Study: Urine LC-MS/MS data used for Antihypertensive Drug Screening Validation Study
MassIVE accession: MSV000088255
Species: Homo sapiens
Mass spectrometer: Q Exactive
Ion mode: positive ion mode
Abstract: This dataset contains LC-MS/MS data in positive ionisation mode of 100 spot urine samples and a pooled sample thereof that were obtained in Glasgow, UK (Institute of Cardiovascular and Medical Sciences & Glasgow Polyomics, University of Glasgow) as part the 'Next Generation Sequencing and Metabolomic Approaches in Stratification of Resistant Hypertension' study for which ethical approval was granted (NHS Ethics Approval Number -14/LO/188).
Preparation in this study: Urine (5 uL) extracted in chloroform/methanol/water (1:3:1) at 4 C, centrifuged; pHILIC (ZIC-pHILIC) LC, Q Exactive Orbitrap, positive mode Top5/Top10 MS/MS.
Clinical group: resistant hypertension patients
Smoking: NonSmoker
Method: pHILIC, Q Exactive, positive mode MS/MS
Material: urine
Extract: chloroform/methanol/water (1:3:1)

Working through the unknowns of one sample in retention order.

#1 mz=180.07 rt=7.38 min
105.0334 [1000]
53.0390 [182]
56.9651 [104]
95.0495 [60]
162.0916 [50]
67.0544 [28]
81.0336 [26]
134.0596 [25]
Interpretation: Unknown.

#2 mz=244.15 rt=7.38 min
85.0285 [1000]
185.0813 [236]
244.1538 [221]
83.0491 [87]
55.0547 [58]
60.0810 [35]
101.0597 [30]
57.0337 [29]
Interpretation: By mass alone: 55.0547 C4H7+.

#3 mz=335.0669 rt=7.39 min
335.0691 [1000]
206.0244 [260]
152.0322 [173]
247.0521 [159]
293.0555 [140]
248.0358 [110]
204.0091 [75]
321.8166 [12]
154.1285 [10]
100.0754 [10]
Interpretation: Unassigned.

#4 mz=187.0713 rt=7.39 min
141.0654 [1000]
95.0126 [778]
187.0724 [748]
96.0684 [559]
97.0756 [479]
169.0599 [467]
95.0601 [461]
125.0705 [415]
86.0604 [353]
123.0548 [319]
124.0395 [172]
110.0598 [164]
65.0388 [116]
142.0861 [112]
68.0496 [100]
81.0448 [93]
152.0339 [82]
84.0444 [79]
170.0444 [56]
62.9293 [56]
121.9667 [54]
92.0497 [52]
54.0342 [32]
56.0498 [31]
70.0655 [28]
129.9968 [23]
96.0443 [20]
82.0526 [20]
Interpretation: By mass alone: 124.0395 C6H6NO2+, 110.0598 C6H8NO+, 97.0756 C5H9N2+, 95.0601 C5H7N2+, 95.0126 C5H3O2+, 86.0604 C4H8NO+, 84.0444 C4H6NO+, 81.0448 C4H5N2+, 68.0496 C4H6N+, 65.0388 C5H5+.

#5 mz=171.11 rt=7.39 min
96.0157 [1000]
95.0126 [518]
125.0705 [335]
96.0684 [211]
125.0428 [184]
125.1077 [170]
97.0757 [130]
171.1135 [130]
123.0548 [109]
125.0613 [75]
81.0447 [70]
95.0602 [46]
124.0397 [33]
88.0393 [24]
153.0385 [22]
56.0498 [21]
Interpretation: By mass alone: 125.0705 C6H9N2O+, 97.0757 C5H9N2+.

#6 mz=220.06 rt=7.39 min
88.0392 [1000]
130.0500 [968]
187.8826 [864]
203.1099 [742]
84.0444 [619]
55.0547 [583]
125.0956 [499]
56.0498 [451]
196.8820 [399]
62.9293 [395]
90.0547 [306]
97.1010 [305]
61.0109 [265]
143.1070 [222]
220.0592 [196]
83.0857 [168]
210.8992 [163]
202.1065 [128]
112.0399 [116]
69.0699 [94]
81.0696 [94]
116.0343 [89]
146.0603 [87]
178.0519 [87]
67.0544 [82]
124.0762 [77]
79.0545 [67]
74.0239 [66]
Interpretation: By mass alone: 130.0500 C5H8NO3+, 124.0762 C7H10NO+, 116.0343 C4H6NO3+, 88.0392 C3H6NO2+, 84.0444 C4H6NO+, 79.0545 C6H7+, 74.0239 C2H4NO2+, 69.0699 C5H9+, 67.0544 C5H7+, 56.0498 C3H6N+, 55.0547 C4H7+.

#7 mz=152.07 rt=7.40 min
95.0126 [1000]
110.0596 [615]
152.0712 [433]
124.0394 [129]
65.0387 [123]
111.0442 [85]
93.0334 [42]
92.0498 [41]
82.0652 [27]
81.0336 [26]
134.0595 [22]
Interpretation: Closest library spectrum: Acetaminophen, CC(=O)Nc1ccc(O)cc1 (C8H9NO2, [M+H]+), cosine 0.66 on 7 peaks; too weak to name it. By mass alone: 124.0394 C6H6NO2+, 111.0442 C6H7O2+, 110.0596 C6H8NO+, 95.0126 C5H3O2+, 65.0387 C5H5+.

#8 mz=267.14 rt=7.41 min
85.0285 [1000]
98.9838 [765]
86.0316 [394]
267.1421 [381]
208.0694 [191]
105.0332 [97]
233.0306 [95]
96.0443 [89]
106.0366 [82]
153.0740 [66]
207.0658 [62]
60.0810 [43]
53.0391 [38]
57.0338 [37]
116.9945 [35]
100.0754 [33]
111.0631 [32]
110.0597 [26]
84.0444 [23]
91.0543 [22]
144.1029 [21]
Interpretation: By mass alone: 105.0332 C7H5O+, 85.0285 C4H5O2+.
